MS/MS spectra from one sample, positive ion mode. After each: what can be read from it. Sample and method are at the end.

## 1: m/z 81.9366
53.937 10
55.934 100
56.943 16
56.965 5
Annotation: Likely inorganic or metal-containing ion. Observed at 0.1 min.

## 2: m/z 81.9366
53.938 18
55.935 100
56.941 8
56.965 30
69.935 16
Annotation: Likely inorganic or metal-containing ion. Observed at 0.2 min.

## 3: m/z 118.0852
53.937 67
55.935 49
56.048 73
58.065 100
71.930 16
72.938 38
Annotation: Ion formula C5H12NO2+; adduct and structure open. This scan alone may not settle the call. Observed at 0.3 min.
Peak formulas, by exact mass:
56.048 C3H6N+
58.065 C3H8N+

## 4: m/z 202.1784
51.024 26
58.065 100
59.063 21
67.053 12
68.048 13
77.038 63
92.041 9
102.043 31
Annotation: Ion formula C11H24NO2+; adduct and structure open. This scan alone may not settle the call. Observed at 0.4 min.
Peak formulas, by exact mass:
51.024 C4H3+
58.065 C3H8N+
67.053 C5H7+
68.048 C4H6N+
77.038 C6H5+

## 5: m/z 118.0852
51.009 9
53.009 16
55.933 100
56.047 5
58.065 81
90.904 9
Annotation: Ion formula probably C5H12NO2+. Some main peaks are unassigned, so the spectrum may be mixed. Observed at 0.4 min.

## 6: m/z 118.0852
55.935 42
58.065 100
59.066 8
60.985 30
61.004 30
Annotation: Ion formula C5H12NO2+; adduct and structure open. This scan alone may not settle the call. Some main peaks are unassigned, so the spectrum may be mixed. Observed at 0.4 min.

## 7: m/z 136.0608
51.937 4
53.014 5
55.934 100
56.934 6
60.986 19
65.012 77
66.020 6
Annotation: Ion formula probably C5H6N5+. Some main peaks are unassigned, so the spectrum may be mixed. Observed at 0.4 min.

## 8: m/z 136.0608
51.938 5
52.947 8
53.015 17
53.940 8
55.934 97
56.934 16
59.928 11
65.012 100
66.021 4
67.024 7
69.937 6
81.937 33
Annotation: Ion formula probably C5H6N5+. Some main peaks are unassigned, so the spectrum may be mixed. Observed at 0.5 min.

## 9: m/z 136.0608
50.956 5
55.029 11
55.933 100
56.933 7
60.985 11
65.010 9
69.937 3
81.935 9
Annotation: Ion formula probably C5H6N5+. Some main peaks are unassigned, so the spectrum may be mixed. Observed at 0.5 min.

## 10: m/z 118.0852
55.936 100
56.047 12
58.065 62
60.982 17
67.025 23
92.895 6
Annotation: Ion formula probably C5H12NO2+. Some main peaks are unassigned, so the spectrum may be mixed. Observed at 0.5 min.

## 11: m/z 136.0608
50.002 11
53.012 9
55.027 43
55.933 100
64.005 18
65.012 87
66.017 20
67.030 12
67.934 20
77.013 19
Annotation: Ion formula C5H6N5+; adduct and structure open. Observed at 0.5 min.
Peak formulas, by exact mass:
50.002 C3N+
53.012 C2HN2+
55.027 C2H3N2+
65.012 C3HN2+
67.030 C3H3N2+
77.013 C4HN2+

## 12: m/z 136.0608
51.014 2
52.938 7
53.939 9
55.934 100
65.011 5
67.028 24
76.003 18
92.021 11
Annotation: Ion formula probably C5H6N5+. Some main peaks are unassigned, so the spectrum may be mixed. Observed at 0.6 min.

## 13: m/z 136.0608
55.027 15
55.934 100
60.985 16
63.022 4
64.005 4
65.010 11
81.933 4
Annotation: Ion formula probably C5H6N5+. Some main peaks are unassigned, so the spectrum may be mixed. Observed at 0.6 min.

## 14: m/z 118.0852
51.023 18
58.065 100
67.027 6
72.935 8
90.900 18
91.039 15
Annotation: Ion formula probably C5H12NO2+. Observed at 0.6 min.
Peak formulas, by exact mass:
51.023 C4H3+
58.065 C3H8N+

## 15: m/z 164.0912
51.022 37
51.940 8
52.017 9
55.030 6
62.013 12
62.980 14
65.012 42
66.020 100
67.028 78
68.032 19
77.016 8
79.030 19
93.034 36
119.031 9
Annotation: Likely 6-dimethylaminopurine, CN(C)c1ncnc2nc[nH]c12 (C7H9N5, [M+H]+). Observed at 0.6 min.
Peak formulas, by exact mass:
51.022 C4H3+
52.017 C3H2N+
55.030 C2H3N2+
65.012 C3HN2+
67.028 C3H3N2+
79.030 C4H3N2+
Possible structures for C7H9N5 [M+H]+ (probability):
0.83 6-dimethylaminopurine, CN(C)c1ncnc2nc[nH]c12
0.17 other

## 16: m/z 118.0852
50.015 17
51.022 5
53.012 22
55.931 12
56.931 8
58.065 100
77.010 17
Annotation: Ion formula probably C5H12NO2+. Observed at 0.7 min.
Peak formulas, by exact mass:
51.022 C4H3+
58.065 C3H8N+

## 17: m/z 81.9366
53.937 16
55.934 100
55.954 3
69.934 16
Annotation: Likely inorganic or metal-containing ion. Observed at 0.7 min.

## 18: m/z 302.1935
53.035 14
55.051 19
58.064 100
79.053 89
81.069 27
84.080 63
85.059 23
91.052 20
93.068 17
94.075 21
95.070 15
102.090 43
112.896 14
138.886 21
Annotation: C15H28NO5+; most likely C15H27NO5 as [M+H]+. No structure assigned. Observed at 0.7 min.
Peak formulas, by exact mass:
58.064 C3H8N+
79.053 C6H7+
81.069 C6H9+
84.080 C5H10N+
93.068 C7H9+
102.090 C5H12NO+
Possible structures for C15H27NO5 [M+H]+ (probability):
0.11 CC1(C)CC(OC(=O)CCC(=O)O)CC(C)(C)N1CCO
0.04 CC1(C)CC(O)CC(C)(C)N1CCOC(=O)CCC(=O)O
0.85 other

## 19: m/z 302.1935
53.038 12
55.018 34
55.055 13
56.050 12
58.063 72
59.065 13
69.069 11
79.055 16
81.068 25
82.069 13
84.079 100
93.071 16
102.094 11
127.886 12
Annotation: Ion formula probably C15H28NO5+. This scan alone may not settle the call. Observed at 0.8 min.

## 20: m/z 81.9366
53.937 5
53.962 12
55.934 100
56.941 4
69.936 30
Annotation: Likely inorganic or metal-containing ion. Observed at 0.8 min.

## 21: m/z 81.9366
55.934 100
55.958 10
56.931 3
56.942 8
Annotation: Likely inorganic or metal-containing ion. Observed at 0.9 min.

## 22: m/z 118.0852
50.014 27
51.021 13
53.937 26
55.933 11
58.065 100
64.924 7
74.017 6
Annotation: Ion formula probably C5H12NO2+. Observed at 1.2 min.
Peak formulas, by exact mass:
51.021 C4H3+
58.065 C3H8N+

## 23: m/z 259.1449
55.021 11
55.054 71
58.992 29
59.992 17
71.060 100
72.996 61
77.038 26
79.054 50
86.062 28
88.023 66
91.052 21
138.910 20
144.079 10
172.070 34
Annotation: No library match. No formula scored well. Small ions: 71.060 C3H7N2+, 55.054 C4H7+. Observed at 1.2 min.

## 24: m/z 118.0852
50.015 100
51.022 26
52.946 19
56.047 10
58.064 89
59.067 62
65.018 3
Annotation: Ion formula probably C5H12NO2+. Observed at 1.3 min.
Peak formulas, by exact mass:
51.022 C4H3+
58.064 C3H8N+

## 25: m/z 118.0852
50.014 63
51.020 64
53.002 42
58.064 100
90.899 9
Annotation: Ion formula probably C5H12NO2+. Observed at 1.3 min.
Peak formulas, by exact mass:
53.002 C3HO+
58.064 C3H8N+

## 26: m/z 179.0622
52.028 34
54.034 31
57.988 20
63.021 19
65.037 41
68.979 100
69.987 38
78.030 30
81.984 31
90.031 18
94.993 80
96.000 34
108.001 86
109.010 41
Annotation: [M+H]+ of C9H10N2S; best candidate, uncertain: N,N-dimethyl-1,3-benzothiazol-2-amine, CN(C)c1nc2ccccc2s1. Observed at 1.3 min.
Peak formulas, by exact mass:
54.034 C3H4N+
63.021 C5H3+
65.037 C5H5+
68.979 C3HS+
94.993 C5H3S+
109.010 C6H5S+
Possible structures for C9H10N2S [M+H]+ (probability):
0.61 N,N-dimethyl-1,3-benzothiazol-2-amine, CN(C)c1nc2ccccc2s1
0.39 other

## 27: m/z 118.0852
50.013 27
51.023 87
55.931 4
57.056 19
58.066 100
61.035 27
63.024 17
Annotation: Ion formula C5H12NO2+; adduct and structure open. This scan alone may not settle the call. Observed at 1.3 min.
Peak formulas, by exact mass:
51.023 C4H3+
58.066 C3H8N+

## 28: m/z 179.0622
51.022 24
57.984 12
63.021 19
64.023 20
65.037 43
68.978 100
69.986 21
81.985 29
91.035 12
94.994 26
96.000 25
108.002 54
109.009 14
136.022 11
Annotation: [M+H]+ of C9H10N2S; best candidate, uncertain: N,N-dimethyl-1,3-benzothiazol-2-amine, CN(C)c1nc2ccccc2s1. Observed at 1.3 min.
Peak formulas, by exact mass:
51.022 C4H3+
63.021 C5H3+
64.023 CH6NS+
68.978 C3HS+
94.994 C5H3S+
109.009 C6H5S+
136.022 C7H6NS+
Possible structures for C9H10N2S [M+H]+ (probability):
0.60 N,N-dimethyl-1,3-benzothiazol-2-amine, CN(C)c1nc2ccccc2s1
0.40 other

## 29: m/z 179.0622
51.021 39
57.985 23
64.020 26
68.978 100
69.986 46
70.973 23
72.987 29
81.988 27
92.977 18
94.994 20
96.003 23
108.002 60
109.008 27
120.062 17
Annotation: Ion formula probably C9H11N2S+. Observed at 1.3 min.
Peak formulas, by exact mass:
64.020 CH6NS+
68.978 C3HS+
94.994 C5H3S+
Possible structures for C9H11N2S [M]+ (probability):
0.21 3-propyl-1,2,3-benzothiadiazol-3-ium, CCC[n+]1nsc2ccccc21
0.79 other

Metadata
Species: Antarctic bacteria
Acquired on: Agilent QTOF
Study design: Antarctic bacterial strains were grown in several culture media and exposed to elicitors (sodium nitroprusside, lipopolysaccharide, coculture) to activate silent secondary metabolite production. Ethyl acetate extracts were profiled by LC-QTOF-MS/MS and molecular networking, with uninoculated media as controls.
This injection: treatment: sodium nitroprusside (SNP); medium: ES
Data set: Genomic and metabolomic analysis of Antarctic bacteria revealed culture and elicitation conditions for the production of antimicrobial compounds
Tags: Metabolome, Antarctic, Bacteria
Repository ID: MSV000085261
